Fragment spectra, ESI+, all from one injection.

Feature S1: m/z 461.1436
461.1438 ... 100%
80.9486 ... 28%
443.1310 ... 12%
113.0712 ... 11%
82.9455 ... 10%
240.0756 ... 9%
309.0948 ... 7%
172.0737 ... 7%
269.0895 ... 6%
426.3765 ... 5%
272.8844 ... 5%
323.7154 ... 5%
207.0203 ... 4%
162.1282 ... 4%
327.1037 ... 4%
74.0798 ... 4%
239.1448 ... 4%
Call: Ion formula C22H22N4NaO6+; adduct and structure open. This ion alone may not settle the call. Eluted at 3.2 min.

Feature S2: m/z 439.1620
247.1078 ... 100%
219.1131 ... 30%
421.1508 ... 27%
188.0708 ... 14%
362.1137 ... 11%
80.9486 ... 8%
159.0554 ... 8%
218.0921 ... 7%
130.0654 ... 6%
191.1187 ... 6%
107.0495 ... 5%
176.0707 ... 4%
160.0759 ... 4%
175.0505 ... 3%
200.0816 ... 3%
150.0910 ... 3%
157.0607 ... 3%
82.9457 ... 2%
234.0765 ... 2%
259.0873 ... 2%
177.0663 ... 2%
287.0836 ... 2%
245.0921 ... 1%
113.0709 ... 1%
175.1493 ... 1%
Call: [M+H]+ of C22H22N4O6; a weak lead is O-thaxtomin A, CN1C(=O)C(O)(Cc2ccccc2O)N(C)C(=O)C1Cc1c[nH]c2cccc([N+](=O)[O-])c12 or something close to it. Confidence 0.51. Eluted at 3.2 min.

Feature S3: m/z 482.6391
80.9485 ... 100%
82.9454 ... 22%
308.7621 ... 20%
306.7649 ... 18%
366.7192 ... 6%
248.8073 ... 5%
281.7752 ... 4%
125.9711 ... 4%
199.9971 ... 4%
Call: Likely inorganic or metal-containing ion. Confidence 0.80. Eluted at 4.0 min.

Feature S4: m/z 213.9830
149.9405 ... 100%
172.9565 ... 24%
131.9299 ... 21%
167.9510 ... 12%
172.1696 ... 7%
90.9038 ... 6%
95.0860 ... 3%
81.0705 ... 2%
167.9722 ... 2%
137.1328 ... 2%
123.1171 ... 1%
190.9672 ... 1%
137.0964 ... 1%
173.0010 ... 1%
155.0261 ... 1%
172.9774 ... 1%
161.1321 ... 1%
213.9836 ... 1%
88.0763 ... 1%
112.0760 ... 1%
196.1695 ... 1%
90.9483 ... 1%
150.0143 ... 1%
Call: Likely inorganic or metal-containing ion. Confidence 0.80. Eluted at 4.0 min.

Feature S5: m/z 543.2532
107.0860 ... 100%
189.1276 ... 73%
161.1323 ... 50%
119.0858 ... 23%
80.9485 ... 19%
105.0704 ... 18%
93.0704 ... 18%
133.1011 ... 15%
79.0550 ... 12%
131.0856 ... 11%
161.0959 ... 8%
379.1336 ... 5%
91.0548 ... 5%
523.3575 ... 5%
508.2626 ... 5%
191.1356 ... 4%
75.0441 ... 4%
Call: By mass alone: 119.0858 C9H11+, 107.0860 C8H11+, 105.0704 C8H9+. No formula scored well. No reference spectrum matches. Eluted at 3.2 min.

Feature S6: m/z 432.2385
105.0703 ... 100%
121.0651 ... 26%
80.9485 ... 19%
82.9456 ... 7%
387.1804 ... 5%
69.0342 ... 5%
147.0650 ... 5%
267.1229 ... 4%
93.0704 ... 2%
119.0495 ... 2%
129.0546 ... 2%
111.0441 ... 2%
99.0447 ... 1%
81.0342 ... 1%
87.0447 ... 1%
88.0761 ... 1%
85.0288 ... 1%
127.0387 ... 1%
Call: Ion formula probably C24H34NO6+. Confidence 0.85. Eluted at 4.3 min.

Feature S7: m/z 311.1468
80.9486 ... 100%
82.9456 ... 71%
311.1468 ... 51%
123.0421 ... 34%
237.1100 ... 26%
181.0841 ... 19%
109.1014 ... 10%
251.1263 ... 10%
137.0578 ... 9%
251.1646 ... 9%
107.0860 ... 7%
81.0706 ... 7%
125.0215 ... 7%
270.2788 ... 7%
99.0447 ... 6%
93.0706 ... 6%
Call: Ion formula probably C14H24NaO6+. The call may need more than this one scan. Some main peaks are unassigned, so the spectrum may be mixed. Eluted at 3.1 min.

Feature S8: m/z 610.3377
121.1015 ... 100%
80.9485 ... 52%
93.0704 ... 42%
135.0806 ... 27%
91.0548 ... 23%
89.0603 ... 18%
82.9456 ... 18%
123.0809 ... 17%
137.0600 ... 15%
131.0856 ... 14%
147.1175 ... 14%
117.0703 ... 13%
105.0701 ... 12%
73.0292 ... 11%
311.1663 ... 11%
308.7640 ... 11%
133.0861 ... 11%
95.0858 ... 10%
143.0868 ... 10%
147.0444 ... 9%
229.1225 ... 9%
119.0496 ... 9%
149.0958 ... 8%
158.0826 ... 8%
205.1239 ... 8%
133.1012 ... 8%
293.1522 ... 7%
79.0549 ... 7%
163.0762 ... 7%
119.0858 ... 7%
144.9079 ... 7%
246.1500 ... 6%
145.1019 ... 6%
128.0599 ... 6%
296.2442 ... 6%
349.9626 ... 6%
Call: By mass alone: 135.0806 C9H11O+, 121.1015 C9H13+, 93.0704 C7H9+. No formula scored well. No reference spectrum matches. Eluted at 4.1 min.

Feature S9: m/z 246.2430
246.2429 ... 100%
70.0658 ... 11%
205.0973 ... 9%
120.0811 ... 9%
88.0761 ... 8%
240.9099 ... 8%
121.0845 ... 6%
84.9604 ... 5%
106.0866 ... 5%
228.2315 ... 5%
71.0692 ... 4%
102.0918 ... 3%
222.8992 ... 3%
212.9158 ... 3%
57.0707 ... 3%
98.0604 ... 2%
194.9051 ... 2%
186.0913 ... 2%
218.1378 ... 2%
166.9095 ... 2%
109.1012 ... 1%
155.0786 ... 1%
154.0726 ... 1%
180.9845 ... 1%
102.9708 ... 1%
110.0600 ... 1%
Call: Ion formula probably C14H32NO2+. Eluted at 3.8 min.

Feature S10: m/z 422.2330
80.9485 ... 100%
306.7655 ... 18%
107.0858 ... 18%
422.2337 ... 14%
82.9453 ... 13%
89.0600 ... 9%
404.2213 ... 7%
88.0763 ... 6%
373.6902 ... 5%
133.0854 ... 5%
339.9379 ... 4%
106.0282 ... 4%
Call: By mass alone: 107.0858 C8H11+, 89.0600 C4H9O2+, 88.0763 C4H10NO+. No formula scored well. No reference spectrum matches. Eluted at 3.4 min.

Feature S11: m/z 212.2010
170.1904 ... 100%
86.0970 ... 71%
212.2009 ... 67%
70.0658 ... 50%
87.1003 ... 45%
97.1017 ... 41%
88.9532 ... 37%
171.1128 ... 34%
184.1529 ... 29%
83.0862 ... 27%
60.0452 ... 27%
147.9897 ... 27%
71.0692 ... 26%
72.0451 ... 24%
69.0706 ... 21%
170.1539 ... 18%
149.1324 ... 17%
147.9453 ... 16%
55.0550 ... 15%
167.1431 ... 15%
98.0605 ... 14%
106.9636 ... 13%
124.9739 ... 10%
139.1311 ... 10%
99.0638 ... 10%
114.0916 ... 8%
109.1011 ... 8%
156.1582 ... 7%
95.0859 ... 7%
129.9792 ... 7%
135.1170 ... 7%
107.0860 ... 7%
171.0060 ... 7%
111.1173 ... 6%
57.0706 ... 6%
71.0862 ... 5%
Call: Losses from the precursor: C2H2O to 170.1904, C3H6 to 170.1539, C2H7N to 167.1431. C13H26NO+; most likely C13H25NO as [M+H]+. No structure assigned. Confidence 0.78. Eluted at 3.8 min.
Structure candidates for C13H25NO [M+H]+, most likely first: 43% N-undec-10-enylacetamide, C=CCCCCCCCCCNC(C)=O; 57% none of these

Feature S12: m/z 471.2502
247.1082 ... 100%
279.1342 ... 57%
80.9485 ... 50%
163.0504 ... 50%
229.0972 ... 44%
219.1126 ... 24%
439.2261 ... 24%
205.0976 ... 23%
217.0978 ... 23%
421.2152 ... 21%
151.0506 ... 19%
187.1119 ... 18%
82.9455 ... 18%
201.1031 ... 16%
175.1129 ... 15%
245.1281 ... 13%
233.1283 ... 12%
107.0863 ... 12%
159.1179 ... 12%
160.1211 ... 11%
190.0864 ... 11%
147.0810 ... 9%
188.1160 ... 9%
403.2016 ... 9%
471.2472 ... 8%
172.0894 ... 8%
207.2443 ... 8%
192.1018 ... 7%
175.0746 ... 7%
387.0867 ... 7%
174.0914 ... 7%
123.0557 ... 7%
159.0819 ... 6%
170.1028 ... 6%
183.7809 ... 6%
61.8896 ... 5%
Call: Losses from the precursor: CH4O to 439.2261. By mass alone: 123.0557 C6H7N2O+, 107.0863 C8H11+. No formula scored well. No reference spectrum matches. Eluted at 3.1 min.

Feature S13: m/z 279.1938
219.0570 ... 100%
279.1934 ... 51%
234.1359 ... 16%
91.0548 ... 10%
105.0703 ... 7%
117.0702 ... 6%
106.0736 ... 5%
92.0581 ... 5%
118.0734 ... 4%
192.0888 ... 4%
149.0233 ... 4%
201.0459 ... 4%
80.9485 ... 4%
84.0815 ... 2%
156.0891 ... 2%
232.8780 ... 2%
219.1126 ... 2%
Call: Losses from the precursor: C2H7N to 234.1359. Ion formula C20H24N+; adduct and structure open. What was isolated is the M+1 isotope of that ion. Eluted at 3.8 min.

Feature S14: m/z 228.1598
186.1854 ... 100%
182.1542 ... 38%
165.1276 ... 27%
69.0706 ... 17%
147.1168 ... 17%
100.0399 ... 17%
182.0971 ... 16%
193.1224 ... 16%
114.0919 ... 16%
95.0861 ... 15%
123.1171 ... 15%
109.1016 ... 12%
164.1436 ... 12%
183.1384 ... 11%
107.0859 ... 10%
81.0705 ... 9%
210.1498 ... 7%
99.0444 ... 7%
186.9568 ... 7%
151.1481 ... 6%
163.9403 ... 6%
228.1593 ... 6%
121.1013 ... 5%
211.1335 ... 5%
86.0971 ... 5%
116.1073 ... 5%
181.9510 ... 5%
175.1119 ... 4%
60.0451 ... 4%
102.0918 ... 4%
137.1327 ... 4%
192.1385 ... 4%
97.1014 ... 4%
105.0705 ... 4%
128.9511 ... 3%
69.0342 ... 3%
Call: Losses from the precursor: H2O + NH3 to 193.1224, CH3NO to 183.1384, CH2O2 to 182.1542, CH2O2 + H2O to 164.1436. Ion formula C12H22NO3+; adduct and structure open. Confidence 0.99. Eluted at 3.1 min.
Structure candidates for C12H21NO3 [M+H]+, most likely first: 13% CCCCCC=CCCCNC(=O)C(=O)O (in silico); 87% none of these

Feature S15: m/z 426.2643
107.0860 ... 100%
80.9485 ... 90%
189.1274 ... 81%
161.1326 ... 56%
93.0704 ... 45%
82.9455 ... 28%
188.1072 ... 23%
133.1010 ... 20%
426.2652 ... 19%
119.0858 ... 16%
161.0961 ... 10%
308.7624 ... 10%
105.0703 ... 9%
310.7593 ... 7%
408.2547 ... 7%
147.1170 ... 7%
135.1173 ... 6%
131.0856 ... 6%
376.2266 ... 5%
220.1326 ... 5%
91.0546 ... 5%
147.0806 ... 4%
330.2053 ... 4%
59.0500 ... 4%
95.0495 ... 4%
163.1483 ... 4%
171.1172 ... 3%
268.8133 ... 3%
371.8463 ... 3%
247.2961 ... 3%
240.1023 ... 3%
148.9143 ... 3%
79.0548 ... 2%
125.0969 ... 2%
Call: Ion formula probably C26H36NO4+. This ion alone may not settle the call. Confidence 0.89. Eluted at 3.3 min.

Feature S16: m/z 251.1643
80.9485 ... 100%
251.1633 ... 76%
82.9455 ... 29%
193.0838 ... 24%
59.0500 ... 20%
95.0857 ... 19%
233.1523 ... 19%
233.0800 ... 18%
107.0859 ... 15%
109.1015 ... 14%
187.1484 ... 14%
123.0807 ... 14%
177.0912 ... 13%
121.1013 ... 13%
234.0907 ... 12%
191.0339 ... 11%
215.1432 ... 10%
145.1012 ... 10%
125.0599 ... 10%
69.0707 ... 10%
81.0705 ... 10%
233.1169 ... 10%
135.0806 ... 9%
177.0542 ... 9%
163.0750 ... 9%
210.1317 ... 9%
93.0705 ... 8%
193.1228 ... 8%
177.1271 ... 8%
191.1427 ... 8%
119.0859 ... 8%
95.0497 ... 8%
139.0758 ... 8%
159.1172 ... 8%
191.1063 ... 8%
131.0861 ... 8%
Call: Losses from the precursor: 2 H2O to 215.1432, CH2O2 + H2O to 187.1484. By mass alone: 109.1015 C8H13+, 107.0859 C8H11+, 95.0857 C7H11+. No formula scored well. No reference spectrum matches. Eluted at 3.6 min.

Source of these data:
MS platform: Q Exactive
Preparation in this study: Fecal extracts and synthetic bile acid standards analysed by LC-MS/MS on a Q Exactive; some samples spiked with standards at 0.3 uM.
Sample metadata: material: phenylalanine-conjugated bile acid standard; run type: standard
Data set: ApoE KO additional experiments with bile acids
